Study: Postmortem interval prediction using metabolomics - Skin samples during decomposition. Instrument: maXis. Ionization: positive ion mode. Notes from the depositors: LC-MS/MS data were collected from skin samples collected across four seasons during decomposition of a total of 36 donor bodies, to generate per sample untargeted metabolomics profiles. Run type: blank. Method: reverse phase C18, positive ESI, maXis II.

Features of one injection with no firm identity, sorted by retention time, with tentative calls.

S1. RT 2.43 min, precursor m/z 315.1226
s (over 30%): [149.060 [C9H9O2+ (*CCOC(=O)c1ccccc1)]]
m (10 to 30%): [105.031, 150.068]
What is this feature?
[M+H]+ of C18H18O5, probably Diethylene glycol dibenzoate, O=C(OCCOCCOC(=O)c1ccccc1)c1ccccc1. (p = 0.84).
Chance of each structure for C18H18O5 [M+H]+: Diethylene glycol dibenzoate, O=C(OCCOCCOC(=O)c1ccccc1)c1ccccc1 (0.84); something else (0.16)

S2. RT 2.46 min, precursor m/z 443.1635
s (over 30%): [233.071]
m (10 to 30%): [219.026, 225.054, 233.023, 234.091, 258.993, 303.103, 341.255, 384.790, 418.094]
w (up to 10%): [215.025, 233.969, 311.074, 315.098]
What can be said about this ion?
Ranked ion formulas (unconfirmed): C23H27N2O5S+ (score 0.10, explains 76%).

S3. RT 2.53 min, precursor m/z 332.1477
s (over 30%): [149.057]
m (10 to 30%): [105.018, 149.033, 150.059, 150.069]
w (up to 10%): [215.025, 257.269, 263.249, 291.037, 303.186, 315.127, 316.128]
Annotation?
Tentative composition C18H22NO5+. This scan alone may not settle the call. Some main peaks are unassigned, so the spectrum may be mixed.

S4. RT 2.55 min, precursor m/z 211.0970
s (over 30%): [105.034 [C7H5O+ benzoyl], 149.061 [C9H9O2+ (*CCOC(=O)c1ccccc1)]]
m (10 to 30%): [95.088, 105.021, 106.032, 149.017, 150.067, 170.009, 193.090]
w (up to 10%): [150.019, 175.151]
What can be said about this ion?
[M+H]+ of C11H14O4, probably 2-(2-Hydroxyethoxy)ethyl benzoate, O=C(OCCOCCO)c1ccccc1. Class: Benzene and substituted derivatives. This scan alone may not settle the call. (p = 0.71).
Chance of each structure for C11H14O4 [M+H]+: 2-(2-Hydroxyethoxy)ethyl benzoate, O=C(OCCOCCO)c1ccccc1 (0.71); something else (0.29)

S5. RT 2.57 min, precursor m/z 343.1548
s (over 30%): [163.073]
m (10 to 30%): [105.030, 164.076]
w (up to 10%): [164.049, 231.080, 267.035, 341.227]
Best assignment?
Composition C20H23O5+; not identified further. This scan alone may not settle the call. Some main peaks are unassigned, so the spectrum may be mixed.

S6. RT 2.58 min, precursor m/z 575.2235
s (over 30%): [261.114 [C15H17O4+], 337.107, 365.129, 366.137]
m (10 to 30%): [261.089, 338.105, 364.959, 367.105 [C17H19O9+]]
w (up to 10%): [233.076, 262.079, 339.096 [C21H16NaO3+], 365.068 [C20H13O7+], 366.099, 501.002]
Identity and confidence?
Likely formula C31H36O9 ([M+Na]+, ion C31H36NaO9+). This scan alone may not settle the call. (p = 0.74)

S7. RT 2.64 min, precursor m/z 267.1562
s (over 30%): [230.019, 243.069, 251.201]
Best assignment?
Tentative composition C15H23O4+. This scan alone may not settle the call.

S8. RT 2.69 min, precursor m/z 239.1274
s (over 30%): [163.076 [C10H11O2+ (loss of C3H8O2)]]
m (10 to 30%): [79.048, 105.032 [C7H5O+ (loss of C6H14O3)], 106.031, 118.102, 164.076]
w (up to 10%): [123.116 [C9H15+ (loss of C4H4O4)], 133.098, 163.028, 205.190, 221.078, 223.171]
Which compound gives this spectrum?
Likely formula C13H18O4 ([M+H]+, ion C13H19O4+). This scan alone may not settle the call. (p = 0.93).
Chance of each structure for C13H18O4 [M+H]+: 1-(2-hydroxypropoxy)propan-2-yl benzoate, CC(O)COCC(C)OC(=O)c1ccccc1 (0.17); 1-(1-hydroxypropan-2-yloxy)propan-2-yl benzoate, CC(CO)OCC(C)OC(=O)c1ccccc1 (0.08); 2-(2-hydroxypropoxy)propyl benzoate, CC(O)COC(C)COC(=O)c1ccccc1 (0.08); 3-(3-hydroxypropoxy)propyl benzoate, O=C(OCCCOCCCO)c1ccccc1 (0.05); 2-(1-hydroxypropan-2-yloxy)propyl benzoate, CC(CO)OC(C)COC(=O)c1ccccc1 (0.04); something else (0.58)

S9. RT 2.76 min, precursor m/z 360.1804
s (over 30%): [163.055 [C13H7+ (loss of C7H19NO5)], 163.077 [C10H11O2+ (loss of C10H15NO3)]]
m (10 to 30%): [105.038, 339.218]
w (up to 10%): [105.016 [C3H5O4+], 163.013, 164.078, 287.053, 317.190, 333.102, 343.231, 355.154, 357.249, 358.267]
Identity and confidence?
Tentative composition C20H26NO5+. This scan alone may not settle the call. (p = 0.77)

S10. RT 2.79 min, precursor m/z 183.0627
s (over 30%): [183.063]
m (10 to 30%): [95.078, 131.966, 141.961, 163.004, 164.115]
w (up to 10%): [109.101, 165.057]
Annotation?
Tentative composition C9H11O4+. This scan alone may not settle the call.

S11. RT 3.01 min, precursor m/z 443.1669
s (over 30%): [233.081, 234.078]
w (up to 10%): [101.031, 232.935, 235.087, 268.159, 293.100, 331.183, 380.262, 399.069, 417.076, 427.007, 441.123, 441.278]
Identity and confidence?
Composition C22H28NaO8+; not identified further. This scan alone may not settle the call. (p = 0.95)

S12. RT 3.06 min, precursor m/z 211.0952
s (over 30%): [149.059 [C9H9O2+ (*CCOC(=O)c1ccccc1)]]
m (10 to 30%): [105.035 [C7H5O+ benzoyl], 149.023 [C8H5O3+ (loss of C3H10O)], 211.096 [C11H15O4+ precursor]]
w (up to 10%): [106.030, 125.957, 150.039, 150.059, 176.086, 193.118]
What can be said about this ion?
[M+H]+ of C11H14O4, probably 2-(2-Hydroxyethoxy)ethyl benzoate, O=C(OCCOCCO)c1ccccc1. Class: Benzene and substituted derivatives. (p = 0.74).
Chance of each structure for C11H14O4 [M+H]+: 2-(2-Hydroxyethoxy)ethyl benzoate, O=C(OCCOCCO)c1ccccc1 (0.74); something else (0.26)

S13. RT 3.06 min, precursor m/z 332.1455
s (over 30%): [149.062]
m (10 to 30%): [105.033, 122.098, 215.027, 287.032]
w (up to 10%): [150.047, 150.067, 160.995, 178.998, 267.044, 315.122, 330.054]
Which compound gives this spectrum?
Composition C18H22NO5+; not identified further. Some main peaks are unassigned, so the spectrum may be mixed.

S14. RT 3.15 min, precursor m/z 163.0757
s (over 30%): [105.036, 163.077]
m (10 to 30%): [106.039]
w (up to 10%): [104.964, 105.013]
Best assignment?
Composition C10H11O2+; not identified further. This scan alone may not settle the call.

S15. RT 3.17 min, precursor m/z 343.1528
s (over 30%): [163.075 [C10H11O2+ (loss of C10H12O3)]]
m (10 to 30%): [105.034 [C7H5O+], 164.081]
w (up to 10%): [106.038, 149.112, 163.003, 233.074, 265.246, 274.953, 283.008, 300.936, 303.042, 340.221, 341.221]
Which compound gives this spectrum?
[M+H]+ of C20H22O5; a weak lead is Di(propylene glycol) dibenzoate, CC(COCC(C)OC(=O)c1ccccc1)OC(=O)c1ccccc1 or something close to it. This scan alone may not settle the call. (p = 0.69).
Chance of each structure for C20H22O5 [M+H]+: Di(propylene glycol) dibenzoate, CC(COCC(C)OC(=O)c1ccccc1)OC(=O)c1ccccc1 (0.48); 2-(2-benzoyloxypropoxy)propyl benzoate, CC(COC(=O)c1ccccc1)OCC(C)OC(=O)c1ccccc1 (0.04); 3-(2-benzoyloxypropoxy)propyl benzoate, CC(COCCCOC(=O)c1ccccc1)OC(=O)c1ccccc1 (0.03); something else (0.45)

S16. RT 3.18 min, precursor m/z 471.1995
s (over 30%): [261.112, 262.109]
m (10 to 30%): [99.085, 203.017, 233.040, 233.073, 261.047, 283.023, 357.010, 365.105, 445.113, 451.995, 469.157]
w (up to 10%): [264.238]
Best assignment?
Tentative composition C24H32NaO8+. This scan alone may not settle the call. Some main peaks are unassigned, so the spectrum may be mixed.

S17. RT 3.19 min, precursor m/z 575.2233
s (over 30%): [337.104, 365.134 [C20H22NaO5+]]
m (10 to 30%): [233.051, 233.078 [C11H14NaO4+], 261.109 [C13H18NaO4+], 366.108, 366.138]
w (up to 10%): [234.068, 337.041, 338.039, 338.109, 365.063, 366.037, 367.152]
Identity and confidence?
Likely formula C31H36O9 ([M+Na]+, ion C31H36NaO9+). (p = 0.75)

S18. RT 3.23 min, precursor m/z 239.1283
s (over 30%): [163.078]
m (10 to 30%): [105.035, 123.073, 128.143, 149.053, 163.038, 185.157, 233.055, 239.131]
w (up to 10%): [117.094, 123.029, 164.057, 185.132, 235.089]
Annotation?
Composition C13H19O4+; not identified further. This scan alone may not settle the call. Some main peaks are unassigned, so the spectrum may be mixed.

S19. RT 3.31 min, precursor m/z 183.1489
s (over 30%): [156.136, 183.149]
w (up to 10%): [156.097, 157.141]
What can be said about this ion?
Composition C10H19N2O+; not identified further. This scan alone may not settle the call.

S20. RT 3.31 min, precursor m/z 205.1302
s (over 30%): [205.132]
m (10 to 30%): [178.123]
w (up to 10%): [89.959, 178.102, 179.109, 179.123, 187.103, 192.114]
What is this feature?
Composition C10H18N2NaO+; not identified further. Another ion of the same compound would help confirm this.

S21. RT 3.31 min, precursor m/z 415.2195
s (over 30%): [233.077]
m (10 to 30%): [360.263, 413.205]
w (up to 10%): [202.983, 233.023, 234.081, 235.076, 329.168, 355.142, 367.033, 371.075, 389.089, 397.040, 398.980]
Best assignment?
No annotation.

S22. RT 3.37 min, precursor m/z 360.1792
s (over 30%): [163.075 [C10H11O2+ (loss of C10H15NO3)]]
m (10 to 30%): [105.038, 164.070 [C9H10NO2+ (loss of C11H16O3)]]
w (up to 10%): [105.024, 111.121, 151.065, 164.047, 191.105 [C12H15O2+ (loss of C8H11NO3)], 245.074, 263.108 [C18H15O2+ (loss of C2H11NO3)], 282.073, 283.013, 317.207, 344.163]
Annotation?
[M+NH4]+ of C20H22O5; probably Di(propylene glycol) dibenzoate, CC(COCC(C)OC(=O)c1ccccc1)OC(=O)c1ccccc1 or a near isomer. This scan alone may not settle the call. (p = 0.79).
Chance of each structure for C20H22O5 [M+NH4]+: Di(propylene glycol) dibenzoate, CC(COCC(C)OC(=O)c1ccccc1)OC(=O)c1ccccc1 (0.46); 2-(2-benzoyloxypropoxy)propyl benzoate, CC(COC(=O)c1ccccc1)OCC(C)OC(=O)c1ccccc1 (0.19); 2-(1-benzoyloxypropan-2-yloxy)propyl benzoate, CC(COC(=O)c1ccccc1)OC(C)COC(=O)c1ccccc1 (0.09); 3-(3-benzoyloxypropoxy)propyl benzoate, O=C(OCCCOCCCOC(=O)c1ccccc1)c1ccccc1 (0.08); something else (0.18)

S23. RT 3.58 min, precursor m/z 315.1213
s (over 30%): [149.058 [C9H9O2+ (*CCOC(=O)c1ccccc1)]]
m (10 to 30%): [105.034 [C7H5O+ benzoyl], 150.063]
Annotation?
[M+H]+ of C18H18O5, probably Diethylene glycol dibenzoate, O=C(OCCOCCOC(=O)c1ccccc1)c1ccccc1. (p = 0.84).
Chance of each structure for C18H18O5 [M+H]+: Diethylene glycol dibenzoate, O=C(OCCOCCOC(=O)c1ccccc1)c1ccccc1 (0.84); something else (0.16)

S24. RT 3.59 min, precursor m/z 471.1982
s (over 30%): [233.077 [C11H14NaO4+], 261.108 [C13H18NaO4+]]
m (10 to 30%): [105.037, 167.145 [C11H19O+], 243.118 [C19H15+]]
w (up to 10%): [234.095, 262.116, 307.218, 427.211 [C23H32NaO6+ (loss of CO2)], 437.138, 461.280]
Identity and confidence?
Likely formula C24H32O8 ([M+Na]+, ion C24H32NaO8+). (p = 0.78)

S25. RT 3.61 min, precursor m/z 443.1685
s (over 30%): [233.076 [C11H14NaO4+]]
m (10 to 30%): [137.010, 256.001, 340.230]
w (up to 10%): [163.064, 179.069, 231.006, 234.068, 234.085, 235.088, 254.013, 389.075, 389.150, 405.002]
Best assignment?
Composition C22H28NaO8+; not identified further. This scan alone may not settle the call. (p = 0.90)

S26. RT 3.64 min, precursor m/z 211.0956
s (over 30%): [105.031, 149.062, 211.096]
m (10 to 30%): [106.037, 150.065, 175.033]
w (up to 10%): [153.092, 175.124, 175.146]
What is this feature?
Composition C11H15O4+; not identified further. This scan alone may not settle the call. Some main peaks are unassigned, so the spectrum may be mixed.

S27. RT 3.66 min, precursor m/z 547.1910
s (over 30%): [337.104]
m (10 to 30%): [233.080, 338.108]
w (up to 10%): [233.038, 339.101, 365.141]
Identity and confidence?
Ranked ion formulas (unconfirmed): C26H31N2O11+ (score 0.18, explains 91%).

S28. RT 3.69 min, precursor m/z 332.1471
s (over 30%): [149.060 [C9H9O2+ (*CCOC(=O)c1ccccc1)]]
m (10 to 30%): [149.002, 149.022 [C8H5O3+ (loss of C10H17NO2)]]
w (up to 10%): [105.035 [C7H5O+ benzoyl], 148.014, 150.066, 151.091, 165.997, 172.022, 229.120 [C15H17O2+ (loss of C3H5NO3)], 233.084, 267.062, 317.157, 330.138]
Best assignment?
[M+NH4]+ of C18H18O5, probably Diethylene glycol dibenzoate, O=C(OCCOCCOC(=O)c1ccccc1)c1ccccc1. (p = 0.74).
Chance of each structure for C18H18O5 [M+NH4]+: Diethylene glycol dibenzoate, O=C(OCCOCCOC(=O)c1ccccc1)c1ccccc1 (0.74); something else (0.26)

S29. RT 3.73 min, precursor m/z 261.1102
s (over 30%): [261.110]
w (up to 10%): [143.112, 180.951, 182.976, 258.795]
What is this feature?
Tentative composition C13H18NaO4+. Another ion of the same compound would help confirm this.
